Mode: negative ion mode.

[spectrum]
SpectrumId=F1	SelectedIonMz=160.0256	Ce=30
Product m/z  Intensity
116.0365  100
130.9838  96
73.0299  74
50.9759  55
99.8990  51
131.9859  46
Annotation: Composition C5H6NO5-; not identified further. Much of the strong signal is not assigned to this ion. tR 0.7 min.

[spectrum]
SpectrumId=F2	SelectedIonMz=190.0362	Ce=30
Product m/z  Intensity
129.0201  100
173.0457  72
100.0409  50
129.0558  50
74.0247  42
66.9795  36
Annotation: Best ion formula, uncertain: C6H8NO6-. Confidence 0.85. tR 0.7 min.
Ranked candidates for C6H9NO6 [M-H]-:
- 2-[(2-hydroxyacetyl)amino]butanedioic acid, O=C(O)CC(NC(=O)CO)C(=O)O, p=10%
- O=C(O)CNC(=O)C(=O)CC(O)O (in silico), p=5%
- CC(O)(C(=O)O)C(=O)NCC(=O)O (in silico), p=3%
- none of these, p=82%
Fragment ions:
- 74.0247 C2H4NO2-
- 100.0409 C4H6NO2-
- 129.0201 C5H5O4-

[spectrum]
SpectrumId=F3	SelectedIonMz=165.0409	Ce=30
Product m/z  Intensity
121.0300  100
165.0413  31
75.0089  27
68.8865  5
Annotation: Best ion formula, uncertain: C5H9O6-. The spectrum may be mixed. tR 0.7 min.

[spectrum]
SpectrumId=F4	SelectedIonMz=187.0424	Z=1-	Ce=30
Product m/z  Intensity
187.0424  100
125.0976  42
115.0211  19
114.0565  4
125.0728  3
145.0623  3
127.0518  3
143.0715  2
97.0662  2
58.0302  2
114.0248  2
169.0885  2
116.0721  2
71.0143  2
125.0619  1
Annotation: Unassigned. The spectrum may be mixed. tR 0.7 min.

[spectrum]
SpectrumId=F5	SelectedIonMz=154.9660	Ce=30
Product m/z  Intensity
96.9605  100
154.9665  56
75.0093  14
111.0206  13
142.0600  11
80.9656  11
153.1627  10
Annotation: Likely formula C2H4O6S ([M-H]-, ion C2H3O6S-). Confidence 0.87. tR 0.7 min.
Ranked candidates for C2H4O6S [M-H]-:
- 2-(sulfooxy)acetic acid, O=C(O)COS(=O)(=O)O, p=20%
- sulfo ethaneperoxoate, CC(=O)OOS(=O)(=O)O, p=15%
- sulfo 2-hydroxyacetate, O=C(CO)OS(=O)(=O)O (in silico), p=3%
- none of these, p=62%
Fragment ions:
- 75.0093 C2H3O3-
- 80.9656 HO3S-
- 96.9605 HO4S-
- 154.9665 precursor

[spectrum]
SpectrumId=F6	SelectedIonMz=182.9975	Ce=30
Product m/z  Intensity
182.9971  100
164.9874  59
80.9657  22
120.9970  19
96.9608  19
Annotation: Likely formula C4H8O6S ([M-H]-, ion C4H7O6S-). Confidence 0.85. tR 0.7 min.
Ranked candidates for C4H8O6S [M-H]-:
- 2,4-dihydroxy-3-oxobutane-1-sulfonic acid, O=C(CO)C(O)CS(=O)(=O)O, p=10%
- 2-hydroxy-3-sulfobutanoic acid, CC(C(O)C(=O)O)S(=O)(=O)O (in silico), p=7%
- CC=C(OS(O)(O)O)C(=O)O, p=6%
- 1,1,4-trihydroxybut-1-ene-2-sulfonic acid, O=S(=O)(O)C(CCO)=C(O)O, p=4%
- none of these, p=73%
Fragment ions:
- 80.9657 HO3S-
- 96.9608 HO4S-
- 120.9970 C3H5O3S-
- 164.9874 C4H5O5S-
- 182.9971 precursor

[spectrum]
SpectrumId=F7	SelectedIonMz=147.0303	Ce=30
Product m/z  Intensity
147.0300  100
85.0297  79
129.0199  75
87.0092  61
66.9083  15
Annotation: Composition C5H7O5-; not identified further. This scan alone may not settle the call. Confidence 0.98. tR 0.7 min.
Fragment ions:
- 85.0297 C4H5O2-
- 87.0092 C3H3O3-
- 129.0199 C5H5O4-
- 147.0300 precursor

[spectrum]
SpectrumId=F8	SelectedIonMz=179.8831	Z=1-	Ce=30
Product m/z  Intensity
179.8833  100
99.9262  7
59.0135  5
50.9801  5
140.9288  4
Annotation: Likely inorganic or metal-containing ion. Confidence 0.65. tR 0.7 min.

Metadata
Source: Chryseobacterium timonianum
Instrument: Thermo Orbitrap Exploris 120
Preparation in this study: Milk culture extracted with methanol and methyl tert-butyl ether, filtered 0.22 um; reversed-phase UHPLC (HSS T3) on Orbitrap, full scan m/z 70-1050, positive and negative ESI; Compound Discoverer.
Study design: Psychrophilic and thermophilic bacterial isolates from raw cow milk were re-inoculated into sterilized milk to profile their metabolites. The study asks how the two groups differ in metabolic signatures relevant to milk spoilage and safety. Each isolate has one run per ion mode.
Strain: isolate C5
Material: sterilized milk culture
Treatment: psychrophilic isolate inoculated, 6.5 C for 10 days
Group: psychrophile
Method: negative ion mode
Study: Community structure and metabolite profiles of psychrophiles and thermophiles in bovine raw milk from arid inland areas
